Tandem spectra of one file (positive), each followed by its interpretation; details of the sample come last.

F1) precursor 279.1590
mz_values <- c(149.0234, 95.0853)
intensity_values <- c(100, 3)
ann <- c("C8H5O3+", NA)
Interpretation: [M+H]+ of C16H22O4; a weak lead is Dibutyl phthalate, CCCCOC(=O)c1ccccc1C(=O)OCCCC or something close to it. Elutes at 12.4 min.
Chance of each structure for C16H22O4 [M+H]+: Dibutyl phthalate, CCCCOC(=O)c1ccccc1C(=O)OCCCC 0.52; Diisobutyl phthalate, CC(C)COC(=O)c1ccccc1C(=O)OCC(C)C 0.07; MEHP, CCCCC(CC)COC(=O)c1ccccc1C(=O)O 0.05; something else 0.36

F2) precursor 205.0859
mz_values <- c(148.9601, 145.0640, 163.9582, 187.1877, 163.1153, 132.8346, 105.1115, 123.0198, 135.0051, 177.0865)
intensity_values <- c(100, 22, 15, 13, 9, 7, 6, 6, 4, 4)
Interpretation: Composition C12H13O3+; not identified further. A better scan would help confirm this. Some main peaks are unassigned, so the spectrum may be mixed. Elutes at 12.6 min.

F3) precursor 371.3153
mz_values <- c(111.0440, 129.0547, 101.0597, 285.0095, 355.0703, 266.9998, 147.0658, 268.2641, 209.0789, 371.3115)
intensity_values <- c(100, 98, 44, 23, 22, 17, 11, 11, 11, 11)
ann <- c("C6H7O2+", "C6H9O3+", "C5H9O2+", NA, NA, NA, "C6H11O4+", NA, NA, "C22H43O4+ precursor")
Interpretation: Likely Di(2-ethylhexyl) adipate, CCCCC(CC)COC(=O)CCCCC(=O)OCC(CC)CCCC (C22H42O4, [M+H]+). Likely class: Fatty Acyls. Elutes at 12.6 min.
Chance of each structure for C22H42O4 [M+H]+: Di(2-ethylhexyl) adipate, CCCCC(CC)COC(=O)CCCCC(=O)OCC(CC)CCCC 0.74; Dioctyl adipate, CCCCCCCCOC(=O)CCCCC(=O)OCCCCCCCC 0.07; something else 0.19

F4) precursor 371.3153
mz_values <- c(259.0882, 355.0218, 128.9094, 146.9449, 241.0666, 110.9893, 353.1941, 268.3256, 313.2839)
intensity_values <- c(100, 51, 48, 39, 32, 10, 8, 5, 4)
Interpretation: Composition C22H43O4+; not identified further. A better scan would help confirm this. Some main peaks are unassigned, so the spectrum may be mixed. Elutes at 12.6 min.

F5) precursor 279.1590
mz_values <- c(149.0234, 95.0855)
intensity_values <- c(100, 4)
ann <- c("C8H5O3+", NA)
Interpretation: [M+H]+ of C16H22O4; a weak lead is Dibutyl phthalate, CCCCOC(=O)c1ccccc1C(=O)OCCCC or something close to it. Elutes at 12.6 min.
Chance of each structure for C16H22O4 [M+H]+: Dibutyl phthalate, CCCCOC(=O)c1ccccc1C(=O)OCCCC 0.52; Diisobutyl phthalate, CC(C)COC(=O)c1ccccc1C(=O)OCC(C)C 0.07; MEHP, CCCCC(CC)COC(=O)c1ccccc1C(=O)O 0.05; something else 0.36

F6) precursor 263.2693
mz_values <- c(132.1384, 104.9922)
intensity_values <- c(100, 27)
ann <- c("C7H18NO+", NA)
Interpretation: Tentative composition C14H35N2O2+. A better scan would help confirm this. Elutes at 12.7 min.

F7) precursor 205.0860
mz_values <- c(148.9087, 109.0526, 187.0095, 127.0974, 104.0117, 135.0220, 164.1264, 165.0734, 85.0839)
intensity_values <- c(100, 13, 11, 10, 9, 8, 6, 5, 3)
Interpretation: Tentative composition C12H13O3+. A better scan would help confirm this. Some main peaks are unassigned, so the spectrum may be mixed. Elutes at 12.8 min.

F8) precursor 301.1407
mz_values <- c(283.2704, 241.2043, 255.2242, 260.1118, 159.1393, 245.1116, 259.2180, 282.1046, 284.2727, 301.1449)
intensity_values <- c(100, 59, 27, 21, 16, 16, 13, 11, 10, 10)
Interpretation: Composition C16H22NaO4+; not identified further. This ion alone may not settle the call. Some main peaks are unassigned, so the spectrum may be mixed. Elutes at 12.8 min.

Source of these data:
MS platform: LTQ Velos ETD
Method: LC-MS/MS lipidomics positive mode
Run type: pooled QC
Study: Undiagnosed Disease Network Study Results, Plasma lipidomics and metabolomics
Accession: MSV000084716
